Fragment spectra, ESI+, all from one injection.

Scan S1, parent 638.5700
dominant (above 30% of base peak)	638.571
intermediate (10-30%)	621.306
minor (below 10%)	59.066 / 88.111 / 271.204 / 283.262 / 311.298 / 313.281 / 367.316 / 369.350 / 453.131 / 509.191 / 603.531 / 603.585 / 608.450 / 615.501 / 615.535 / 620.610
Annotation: Ion formula probably C39H76NO5+. Elutes at 7.6 min.

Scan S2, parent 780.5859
dominant (above 30% of base peak)	780.586 [precursor]
intermediate (10-30%)	389.305 [C25H41O3+] / 392.291 [C20H43NO4P+]
minor (below 10%)	184.068 / 294.319 / 358.301 / 512.319 / 597.477 / 597.504 / 639.572 [C43H75O3+ loss of C2H8NO4P] / 721.475 / 778.099
Annotation: A weak lead: PE O-40:5, C45H82NO7P, [M+H]+. Elutes at 7.6 min.

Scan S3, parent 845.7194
dominant (above 30% of base peak)	787.668 [C46H91O9+ loss of C2H6N2]
intermediate (10-30%)	184.073 [C9H12O4+•] / 845.718 [precursor]
Annotation: Ion formula probably C48H97N2O9+. This ion alone may not settle the call. Elutes at 7.6 min.

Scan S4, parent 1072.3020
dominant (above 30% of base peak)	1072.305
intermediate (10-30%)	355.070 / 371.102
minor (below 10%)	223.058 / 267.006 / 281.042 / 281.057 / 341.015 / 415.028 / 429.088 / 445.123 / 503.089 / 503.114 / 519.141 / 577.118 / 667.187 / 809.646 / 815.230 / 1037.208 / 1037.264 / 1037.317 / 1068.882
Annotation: Likely siloxane background ion. Elutes at 7.7 min.

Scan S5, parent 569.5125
dominant (above 30% of base peak)	551.500 [C35H67O4+ loss of H2O]
intermediate (10-30%)	313.278
minor (below 10%)	179.139 / 569.521 [precursor]
Annotation: Ion formula probably C35H69O5+. Elutes at 7.9 min.

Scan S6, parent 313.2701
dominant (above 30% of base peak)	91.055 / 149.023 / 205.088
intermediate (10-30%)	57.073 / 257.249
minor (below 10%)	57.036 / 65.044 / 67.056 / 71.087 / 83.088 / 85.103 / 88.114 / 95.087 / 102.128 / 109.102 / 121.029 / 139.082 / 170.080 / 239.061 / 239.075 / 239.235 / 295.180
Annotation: Small ions: 102.128 C6H16N+, 91.055 C7H7+, 71.087 C5H11+. Possible markers: 91.055 (benzyl or tropylium). Elutes at 7.9 min.

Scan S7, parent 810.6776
dominant (above 30% of base peak)	630.617 [C42H80NO2+ loss of C6H12O6] / 792.668 [C48H90NO7+ loss of H2O]
intermediate (10-30%)	264.269 [C18H34N+] / 612.609 [C42H78NO+ loss of C6H14O7]
minor (below 10%)	184.073 / 262.253 [C18H32N+] / 627.582 / 648.624 / 669.615 [C45H81O3+ loss of C3H11NO5] / 751.579
Annotation: A weak lead: HexCer 42:2;O2, C48H91NO8, [M+H]+. Elutes at 7.9 min.

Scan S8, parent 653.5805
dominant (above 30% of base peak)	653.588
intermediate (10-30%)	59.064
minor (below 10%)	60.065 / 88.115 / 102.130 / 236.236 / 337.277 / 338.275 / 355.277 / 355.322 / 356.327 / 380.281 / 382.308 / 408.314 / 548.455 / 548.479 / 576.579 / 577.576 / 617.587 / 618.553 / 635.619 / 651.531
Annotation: Ion formula probably C39H77N2O5+. A better scan would help confirm this. Elutes at 8.0 min.

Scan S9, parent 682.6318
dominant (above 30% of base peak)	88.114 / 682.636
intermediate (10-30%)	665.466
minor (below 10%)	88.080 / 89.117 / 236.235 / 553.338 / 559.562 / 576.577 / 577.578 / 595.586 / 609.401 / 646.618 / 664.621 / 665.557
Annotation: Composition C42H84NO5+; not identified further. A better scan would help confirm this. Elutes at 8.0 min.

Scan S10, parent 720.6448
dominant (above 30% of base peak)	720.647 [precursor]
intermediate (10-30%)	100.113 / 603.587 [C44H75+ loss of CH11NO5]
minor (below 10%)	83.088 / 101.110 / 262.251 / 263.256 / 280.263 [C18H34NO+] / 313.140 / 321.215 / 322.216 / 378.241 / 579.536 [C37H71O4+ loss of C8H15NO] / 585.583 [C37H77O4+ loss of C8H9NO] / 602.583 [C44H74+•] / 603.644 / 605.546 / 620.591 / 621.600 [C44H77O+ loss of CH9NO4] / 629.613 / 660.498 / 685.681
Annotation: Ion formula probably C45H86NO5+. Elutes at 8.1 min.

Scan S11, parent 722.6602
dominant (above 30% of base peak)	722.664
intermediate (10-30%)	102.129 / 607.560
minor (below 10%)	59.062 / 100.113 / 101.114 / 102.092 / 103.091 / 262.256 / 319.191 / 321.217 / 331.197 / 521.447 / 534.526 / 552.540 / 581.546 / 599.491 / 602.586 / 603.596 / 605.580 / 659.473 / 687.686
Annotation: Small ions: 102.129 C6H16N+, 102.092 C5H12NO+, 100.113 C6H14N+. Elutes at 8.1 min.

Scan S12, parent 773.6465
dominant (above 30% of base peak)	632.631 [C42H82NO2+ loss of C2H8NO4P] / 773.651 [precursor]
intermediate (10-30%)	614.623 [C42H80NO+ loss of C2H10NO5P] / 755.640 [C44H88N2O5P+ loss of H2O]
minor (below 10%)	264.268 [C18H34N+] / 392.388 / 712.601
Annotation: A weak lead: PE-Cer 42:1;O2, C44H89N2O6P, [M+H]+. Elutes at 8.2 min.

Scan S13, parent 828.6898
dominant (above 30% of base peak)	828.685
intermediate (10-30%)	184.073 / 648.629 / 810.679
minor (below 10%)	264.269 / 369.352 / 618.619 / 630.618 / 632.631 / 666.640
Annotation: Mass differences fit H2O to 810.679, C6H12O6 to 648.629. Elutes at 8.2 min.

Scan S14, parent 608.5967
dominant (above 30% of base peak)	590.585 [C39H76NO2+ loss of H2O] / 608.596 [precursor]
intermediate (10-30%)	236.236 [C16H30N+]
minor (below 10%)	224.236 / 250.250 / 254.251 / 572.572
Annotation: A weak lead: Cer 39:1;O2, C39H77NO3, [M+H]+. Elutes at 8.3 min.

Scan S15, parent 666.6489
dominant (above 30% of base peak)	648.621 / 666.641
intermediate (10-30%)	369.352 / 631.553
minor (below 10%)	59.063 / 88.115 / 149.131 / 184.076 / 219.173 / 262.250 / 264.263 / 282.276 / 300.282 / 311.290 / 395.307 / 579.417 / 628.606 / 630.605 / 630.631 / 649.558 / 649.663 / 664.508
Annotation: Likely inorganic or metal-containing ion. A better scan would help confirm this. Elutes at 8.3 min.

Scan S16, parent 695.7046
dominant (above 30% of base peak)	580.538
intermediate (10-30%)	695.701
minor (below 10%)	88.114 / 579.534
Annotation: Likely inorganic or metal-containing ion. Elutes at 8.3 min.

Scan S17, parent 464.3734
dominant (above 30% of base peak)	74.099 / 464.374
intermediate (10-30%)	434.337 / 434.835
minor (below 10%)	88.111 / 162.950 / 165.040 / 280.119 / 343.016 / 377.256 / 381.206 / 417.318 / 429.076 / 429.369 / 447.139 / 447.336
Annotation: Ion formula probably C28H50NO4+. A better scan would help confirm this. Elutes at 8.3 min.

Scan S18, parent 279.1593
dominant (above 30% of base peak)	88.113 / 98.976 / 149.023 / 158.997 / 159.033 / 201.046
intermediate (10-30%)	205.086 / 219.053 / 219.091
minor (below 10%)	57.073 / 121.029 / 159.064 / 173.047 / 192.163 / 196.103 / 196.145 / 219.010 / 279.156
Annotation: Likely calcium adduct ion: CaC10H27N2O4+. Elutes at 8.4 min.

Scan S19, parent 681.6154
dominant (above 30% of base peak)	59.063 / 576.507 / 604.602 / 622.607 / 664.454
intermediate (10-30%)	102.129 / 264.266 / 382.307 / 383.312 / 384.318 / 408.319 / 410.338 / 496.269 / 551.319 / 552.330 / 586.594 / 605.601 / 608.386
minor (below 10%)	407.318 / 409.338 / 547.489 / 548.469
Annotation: Ion formula probably C41H81N2O5+. This ion alone may not settle the call. Elutes at 8.4 min.

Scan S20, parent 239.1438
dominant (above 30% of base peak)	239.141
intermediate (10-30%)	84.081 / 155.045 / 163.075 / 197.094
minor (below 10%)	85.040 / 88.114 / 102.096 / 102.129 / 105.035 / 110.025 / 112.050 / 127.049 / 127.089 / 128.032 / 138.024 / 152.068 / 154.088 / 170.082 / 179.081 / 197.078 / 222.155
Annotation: No annotation. Elutes at 8.5 min.

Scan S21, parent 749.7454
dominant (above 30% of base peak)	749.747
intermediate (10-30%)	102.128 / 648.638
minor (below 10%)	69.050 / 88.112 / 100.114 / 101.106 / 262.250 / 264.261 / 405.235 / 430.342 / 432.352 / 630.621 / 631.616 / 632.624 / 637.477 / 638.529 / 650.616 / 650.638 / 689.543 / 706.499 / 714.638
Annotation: Ranked ion formulas (unconfirmed): C48H97N2O3+ (score 0.17, explains 42%). Small ions: 102.128 C6H16N+, 101.106 C5H13N2+, 88.112 C5H14N+. Elutes at 8.5 min.

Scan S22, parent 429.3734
dominant (above 30% of base peak)	429.371 [precursor]
intermediate (10-30%)	165.092 [C10H13O2+]
minor (below 10%)	71.086 [C5H11+] / 88.112 / 102.127 / 103.134 / 149.095 [C10H13O+] / 161.094 / 163.110 / 173.127 / 175.112 [C12H15O+] / 177.092 [C11H13O2+] / 189.125 / 191.113 / 201.126 [C14H17O+] / 205.124 / 219.140 / 233.156 / 289.213 / 346.190 / 401.344 [C27H45O2+ loss of C2H4] / 411.363 [C29H47O+ loss of H2O]
Annotation: Composition C29H49O2+; not identified further. A better scan would help confirm this. Elutes at 8.5 min.

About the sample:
Organism: Homo sapiens
Method: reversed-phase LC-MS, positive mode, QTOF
Treatment: peak exercise
Material: plasma
Clinical group: scleroderma, low risk of PAH
Study: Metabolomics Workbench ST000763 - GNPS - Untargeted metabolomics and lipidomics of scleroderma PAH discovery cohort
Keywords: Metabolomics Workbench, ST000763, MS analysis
